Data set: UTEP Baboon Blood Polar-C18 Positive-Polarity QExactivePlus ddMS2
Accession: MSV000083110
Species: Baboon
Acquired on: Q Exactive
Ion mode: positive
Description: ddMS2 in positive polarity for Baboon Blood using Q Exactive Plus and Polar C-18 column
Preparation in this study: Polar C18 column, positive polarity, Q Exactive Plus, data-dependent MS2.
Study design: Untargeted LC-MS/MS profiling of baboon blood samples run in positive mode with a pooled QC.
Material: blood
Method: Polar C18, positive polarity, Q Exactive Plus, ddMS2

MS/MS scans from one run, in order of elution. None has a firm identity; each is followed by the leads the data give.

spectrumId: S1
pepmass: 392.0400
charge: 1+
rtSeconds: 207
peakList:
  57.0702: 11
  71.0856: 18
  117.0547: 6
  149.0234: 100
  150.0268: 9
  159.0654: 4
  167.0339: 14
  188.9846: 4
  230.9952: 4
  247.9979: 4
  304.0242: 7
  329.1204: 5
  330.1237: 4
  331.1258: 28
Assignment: Small ions: 117.0547 C5H9O3+, 71.0856 C5H11+, 57.0702 C4H9+. Formula: undetermined. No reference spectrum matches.

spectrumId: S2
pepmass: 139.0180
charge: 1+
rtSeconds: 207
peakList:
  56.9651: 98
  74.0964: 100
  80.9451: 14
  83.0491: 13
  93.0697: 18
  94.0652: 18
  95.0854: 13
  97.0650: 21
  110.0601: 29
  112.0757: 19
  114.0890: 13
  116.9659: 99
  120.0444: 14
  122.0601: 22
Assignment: Formula: undetermined. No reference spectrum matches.

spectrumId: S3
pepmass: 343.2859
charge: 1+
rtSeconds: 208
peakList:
  57.0702: 31  # C4H9+
  59.0495: 84  # C3H7O+
  71.0856: 23  # C5H11+
  83.0855: 21  # C6H11+
  89.0597: 100
  95.0856: 23  # C7H11+
  97.1013: 25  # C7H13+
  103.0754: 65  # C5H11O2+
  117.0547: 25  # C5H9O3+
  133.0861: 39
  147.1016: 42  # C7H15O3+
  247.2423: 39  # C18H31+
  265.2528: 50  # C18H33O+
  325.2221: 44
Assignment: Best ion formula, uncertain: C20H39O4+. (p = 0.69)

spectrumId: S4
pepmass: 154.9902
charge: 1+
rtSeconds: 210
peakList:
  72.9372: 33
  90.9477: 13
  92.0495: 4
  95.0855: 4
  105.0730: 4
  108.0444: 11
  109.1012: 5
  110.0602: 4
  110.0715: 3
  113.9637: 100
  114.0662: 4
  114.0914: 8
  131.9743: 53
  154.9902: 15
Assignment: Likely inorganic or metal-containing ion. (p = 0.80)

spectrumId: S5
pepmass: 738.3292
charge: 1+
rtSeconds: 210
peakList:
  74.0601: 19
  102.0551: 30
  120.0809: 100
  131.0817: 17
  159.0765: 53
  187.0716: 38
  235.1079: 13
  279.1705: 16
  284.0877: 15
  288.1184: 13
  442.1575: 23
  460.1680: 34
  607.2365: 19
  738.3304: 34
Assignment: Small ions: 159.0765 C6H11N2O3+, 131.0817 C5H11N2O2+, 120.0809 C8H10N+, 102.0551 C4H8NO2+, 74.0601 C3H8NO+. Often a marker: 120.0809 (phenylalanine immonium); isomers are possible. Candidate ion formulas, none certain: C31H52N3O17+ (100% of fragment height). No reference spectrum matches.

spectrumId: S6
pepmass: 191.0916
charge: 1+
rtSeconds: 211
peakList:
  57.0338: 96  # C3H5O+
  59.0494: 4  # C3H7O+
  75.0441: 100  # C3H7O2+
  87.0441: 10  # C4H7O2+
  101.0598: 4
  116.9662: 4
  131.0703: 22  # C6H11O3+
  139.9823: 10
  140.0300: 4
  149.0234: 8
  149.0810: 5  # C6H13O4+
  167.9770: 23
  168.0247: 6
  191.0909: 8  # C8H15O5+ (precursor)
Assignment: Likely formula C8H14O5 ([M+H]+, ion C8H15O5+). (p = 0.78)

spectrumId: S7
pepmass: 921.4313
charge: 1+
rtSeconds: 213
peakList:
  72.0808: 7  # C4H10N+
  86.0964: 18  # C5H12N+
  120.0808: 100  # C8H10N+
  175.1077: 8  # C7H15N2O3+
  201.0870: 9  # C8H13N2O4+
  233.1649: 12  # C14H21N2O+
  244.0927: 7  # C9H14N3O5+
  261.1598: 9  # C15H21N2O2+
  320.1240: 22  # C15H18N3O5+
  418.1929: 11
  489.2305: 12
  504.2455: 9
  633.2875: 13
  921.4305: 8  # C40H61N10O15+ (precursor)
Assignment: Likely formula C40H60N10O15 ([M+H]+, ion C40H61N10O15+). (p = 0.84)

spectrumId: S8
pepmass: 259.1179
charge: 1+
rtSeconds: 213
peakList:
  69.0700: 34  # C5H9+
  73.0648: 5  # C4H9O+
  79.0543: 6  # C6H7+
  97.0649: 19  # C6H9O+
  115.0754: 9  # C6H11O2+
  125.0598: 25  # C7H9O2+
  143.0704: 100  # C7H11O3+
  144.0737: 7
  161.0809: 26  # C7H13O4+
  199.0965: 7  # C10H15O4+
  259.1178: 52  # C12H19O6+ (precursor)
Assignment: Likely formula C12H18O6 ([M+H]+, ion C12H19O6+). (p = 0.82)

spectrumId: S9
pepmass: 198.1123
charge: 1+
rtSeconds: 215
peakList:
  91.0543: 23  # C7H7+
  106.9919: 8
  125.0026: 21
  125.0233: 10  # C6H5O3+
  125.0597: 8  # C7H9O2+
  139.0390: 8  # C7H7O3+
  139.0754: 7  # C8H11O2+
  142.0497: 9  # C6H8NO3+
  153.0910: 24  # C9H13O2+
  158.0029: 16
  176.0136: 12
  179.1066: 8
  181.0861: 15  # C10H13O3+
  198.1125: 100  # C10H16NO3+ (precursor)
Assignment: Best ion formula, uncertain: C10H16NO3+. (p = 0.76)

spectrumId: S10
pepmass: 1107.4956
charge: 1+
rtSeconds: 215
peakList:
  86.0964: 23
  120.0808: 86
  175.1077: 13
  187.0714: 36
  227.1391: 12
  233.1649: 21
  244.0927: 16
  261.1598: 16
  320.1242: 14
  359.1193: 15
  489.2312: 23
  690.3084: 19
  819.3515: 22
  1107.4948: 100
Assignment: Small ions: 120.0808 C8H10N+, 86.0964 C5H12N+. Often a marker: 120.0808 (phenylalanine immonium), 86.0964 (leucine or isoleucine immonium); isomers are possible. Formula: undetermined. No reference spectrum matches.

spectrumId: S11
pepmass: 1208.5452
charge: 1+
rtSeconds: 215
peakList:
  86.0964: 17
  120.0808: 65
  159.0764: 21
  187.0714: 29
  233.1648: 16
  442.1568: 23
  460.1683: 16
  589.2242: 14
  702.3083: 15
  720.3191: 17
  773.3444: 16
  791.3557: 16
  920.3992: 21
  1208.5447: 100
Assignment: Small ions: 159.0764 C6H11N2O3+, 120.0808 C8H10N+, 86.0964 C5H12N+. Often a marker: 120.0808 (phenylalanine immonium), 86.0964 (leucine or isoleucine immonium); isomers are possible. Formula: undetermined. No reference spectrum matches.

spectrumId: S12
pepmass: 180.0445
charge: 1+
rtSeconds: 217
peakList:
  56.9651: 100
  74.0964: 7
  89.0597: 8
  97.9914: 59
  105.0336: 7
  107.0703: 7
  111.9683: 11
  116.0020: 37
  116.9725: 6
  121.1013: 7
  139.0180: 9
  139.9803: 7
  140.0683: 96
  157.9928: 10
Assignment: Small ions: 107.0703 C4H11O3+, 89.0597 C4H9O2+. Formula: undetermined. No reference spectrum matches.

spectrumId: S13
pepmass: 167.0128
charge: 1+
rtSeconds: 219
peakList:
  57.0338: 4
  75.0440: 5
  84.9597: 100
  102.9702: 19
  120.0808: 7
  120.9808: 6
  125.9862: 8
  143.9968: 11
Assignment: Likely inorganic or metal-containing ion. (p = 0.80)

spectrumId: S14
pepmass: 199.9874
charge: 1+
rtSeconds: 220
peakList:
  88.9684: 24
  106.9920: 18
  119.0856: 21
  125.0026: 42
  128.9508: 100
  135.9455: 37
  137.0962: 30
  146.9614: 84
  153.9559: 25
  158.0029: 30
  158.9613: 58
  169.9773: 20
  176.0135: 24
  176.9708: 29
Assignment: Reads as iron adduct ion (FeC5H8N2O3+). (p = 0.95)

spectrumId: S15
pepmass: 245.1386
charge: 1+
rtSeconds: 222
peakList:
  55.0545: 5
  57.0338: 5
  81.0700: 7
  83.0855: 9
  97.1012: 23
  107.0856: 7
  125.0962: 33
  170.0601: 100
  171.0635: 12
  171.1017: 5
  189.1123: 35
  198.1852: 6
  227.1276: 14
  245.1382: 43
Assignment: Best ion formula, uncertain: C12H21O5+.

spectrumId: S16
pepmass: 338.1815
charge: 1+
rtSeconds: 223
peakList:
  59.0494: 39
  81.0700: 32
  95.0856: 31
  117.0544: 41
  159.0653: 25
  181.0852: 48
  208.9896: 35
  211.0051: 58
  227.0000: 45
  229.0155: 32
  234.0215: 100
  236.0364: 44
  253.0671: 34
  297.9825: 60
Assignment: Best ion formula, uncertain: C14H28NO8+. This scan alone may not settle the call.

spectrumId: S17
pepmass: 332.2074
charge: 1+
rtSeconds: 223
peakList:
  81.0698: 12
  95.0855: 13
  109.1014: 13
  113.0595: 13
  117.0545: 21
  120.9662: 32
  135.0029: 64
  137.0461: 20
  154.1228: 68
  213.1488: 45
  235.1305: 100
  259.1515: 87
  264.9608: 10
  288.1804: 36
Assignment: Small ions: 154.1228 C9H16NO+, 137.0461 C5H5N4O+, 117.0545 C5H9O3+, 113.0595 C6H9O2+, 109.1014 C8H13+, 95.0855 C7H11+, 81.0698 C6H9+. Formula: undetermined. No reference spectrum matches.

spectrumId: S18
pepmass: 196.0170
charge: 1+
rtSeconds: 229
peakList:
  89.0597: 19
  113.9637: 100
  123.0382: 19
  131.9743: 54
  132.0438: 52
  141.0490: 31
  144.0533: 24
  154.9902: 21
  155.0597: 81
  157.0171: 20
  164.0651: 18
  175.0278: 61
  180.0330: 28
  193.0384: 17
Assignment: Reads as iron adduct ion (FeC6H10N3O+). This scan alone may not settle the call. (p = 0.85)

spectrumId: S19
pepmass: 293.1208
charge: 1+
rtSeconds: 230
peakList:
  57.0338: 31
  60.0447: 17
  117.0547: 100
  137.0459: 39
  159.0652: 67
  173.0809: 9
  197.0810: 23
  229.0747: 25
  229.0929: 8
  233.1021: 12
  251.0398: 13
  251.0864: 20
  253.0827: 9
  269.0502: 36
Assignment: Small ions: 137.0459 C5H5N4O+, 117.0547 C5H9O3+, 60.0447 C2H6NO+, 57.0338 C3H5O+. Formula: undetermined. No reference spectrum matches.

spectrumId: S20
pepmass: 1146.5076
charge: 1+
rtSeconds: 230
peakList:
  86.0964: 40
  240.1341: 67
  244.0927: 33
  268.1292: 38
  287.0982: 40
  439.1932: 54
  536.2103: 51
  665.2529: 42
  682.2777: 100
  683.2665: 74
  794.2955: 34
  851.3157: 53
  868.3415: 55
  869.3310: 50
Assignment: Small ions: 86.0964 C5H12N+. Often a marker: 86.0964 (leucine or isoleucine immonium); isomers are possible. Formula: undetermined. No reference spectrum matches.

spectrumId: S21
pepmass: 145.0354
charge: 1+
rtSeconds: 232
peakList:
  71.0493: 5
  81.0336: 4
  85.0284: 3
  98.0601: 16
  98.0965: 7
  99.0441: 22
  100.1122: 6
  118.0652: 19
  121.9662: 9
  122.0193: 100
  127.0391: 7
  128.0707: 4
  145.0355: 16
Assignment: Small ions: 99.0441 C5H7O2+, 71.0493 C4H7O+. Formula: undetermined. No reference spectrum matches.

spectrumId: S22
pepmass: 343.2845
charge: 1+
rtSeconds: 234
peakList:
  57.0702: 44  # C4H9+
  59.0494: 48  # C3H7O+
  69.0700: 32  # C5H9+
  71.0856: 44  # C5H11+
  81.0699: 31  # C6H9+
  83.0855: 35  # C6H11+
  89.0597: 53
  97.1012: 33  # C7H13+
  103.0754: 47  # C5H11O2+
  135.1168: 32  # C10H15+
  247.2424: 41  # C18H31+
  265.2529: 57  # C18H33O+
  283.0628: 92
  301.0736: 100
Assignment: Best ion formula, uncertain: C20H39O4+. (p = 0.69)

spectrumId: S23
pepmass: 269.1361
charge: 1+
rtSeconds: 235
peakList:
  57.0338: 8  # C3H5O+
  57.0702: 4  # C4H9+
  75.0441: 5  # C3H7O2+
  81.0699: 6  # C6H9+
  95.0855: 6  # C7H11+
  117.0546: 24  # C5H9O3+
  121.1013: 4  # C9H13+
  159.0653: 10  # C7H11O4+
  191.0914: 10  # C8H15O5+
  194.1152: 9
  228.2320: 4
  233.1015: 14
  251.2008: 9
  269.1360: 100  # C12H22NaO5+ (precursor)
Assignment: Likely formula C12H22O5 ([M+Na]+, ion C12H22NaO5+). This ion alone may not settle the call. (p = 0.84)

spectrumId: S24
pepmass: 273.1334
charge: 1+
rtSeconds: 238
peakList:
  55.0546: 14  # C4H7+
  69.0700: 14  # C5H9+
  83.0856: 100  # C6H11+
  84.0889: 6
  95.0856: 4
  111.0805: 56  # C7H11O+
  129.0911: 13  # C7H13O2+
  139.0755: 9  # C8H11O2+
  157.0860: 28  # C8H13O3+
  175.0966: 89  # C8H15O4+
  176.1000: 7
  213.0737: 8
  213.1121: 16  # C11H17O4+
  273.1330: 69  # C13H21O6+ (precursor)
Assignment: Best ion formula, uncertain: C13H21O6+. (p = 0.59)

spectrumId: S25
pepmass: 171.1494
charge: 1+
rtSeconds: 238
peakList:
  72.0444: 27  # C3H6NO+
  83.0855: 7  # C6H11+
  89.0710: 56  # C3H9N2O+
  89.9399: 4
  97.0076: 4
  100.1121: 7  # C6H14N+
  125.9610: 4
  128.9508: 10
  130.0080: 6
  130.9664: 11
  146.9614: 10
  148.0185: 12
  148.9771: 30
  171.1492: 100  # C9H19N2O+ (precursor)
Assignment: [M+H]+ of C9H18N2O; a weak lead is 3-Cyclohexyl-1,1-dimethylurea, CN(C)C(=O)NC1CCCCC1 or something close to it. (p = 0.56).
Chance of each structure for C9H18N2O [M+H]+: 0.31 3-Cyclohexyl-1,1-dimethylurea, CN(C)C(=O)NC1CCCCC1; 0.69 something else

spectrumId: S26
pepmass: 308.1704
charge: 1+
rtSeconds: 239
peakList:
  57.0338: 15  # C3H5O+
  59.0494: 43  # C3H7O+
  83.0856: 12  # C6H11+
  95.0857: 4
  111.0806: 8  # C7H11O+
  117.0546: 100  # C5H9O3+
  117.0909: 14  # C6H13O2+
  118.0579: 4
  157.0860: 9  # C8H13O3+
  175.0966: 20  # C8H15O4+
  213.1122: 18  # C11H17O4+
  231.1226: 23  # C11H19O5+
  273.1334: 35  # C13H21O6+
  274.1348: 4
Assignment: Best ion formula, uncertain: C13H26NO7+.

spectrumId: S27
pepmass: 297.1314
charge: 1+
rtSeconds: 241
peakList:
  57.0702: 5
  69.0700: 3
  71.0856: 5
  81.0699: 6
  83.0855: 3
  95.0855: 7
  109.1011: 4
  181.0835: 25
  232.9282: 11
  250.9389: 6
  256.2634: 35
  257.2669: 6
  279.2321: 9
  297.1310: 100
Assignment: Best ion formula, uncertain: C13H22NaO6+.

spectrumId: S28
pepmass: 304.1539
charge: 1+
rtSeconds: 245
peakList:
  113.0597: 100  # C6H9O2+
  114.0631: 6
  117.0546: 5  # C5H9O3+
  159.0652: 17  # C7H11O4+
  182.1541: 6
  223.1152: 6
  240.1418: 9
  258.1524: 8
  286.1471: 8
  304.1577: 34  # C17H22NO4+ (precursor)
Assignment: Best ion formula, uncertain: C17H22NO4+. (p = 0.71)

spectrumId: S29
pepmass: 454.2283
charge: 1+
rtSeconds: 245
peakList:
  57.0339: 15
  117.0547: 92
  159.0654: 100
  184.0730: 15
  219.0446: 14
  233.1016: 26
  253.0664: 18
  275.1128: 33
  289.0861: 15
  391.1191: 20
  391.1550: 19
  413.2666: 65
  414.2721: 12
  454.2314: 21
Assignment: Small ions: 159.0654 C7H11O4+, 117.0547 C5H9O3+, 57.0339 C3H5O+. Formula: undetermined. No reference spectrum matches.
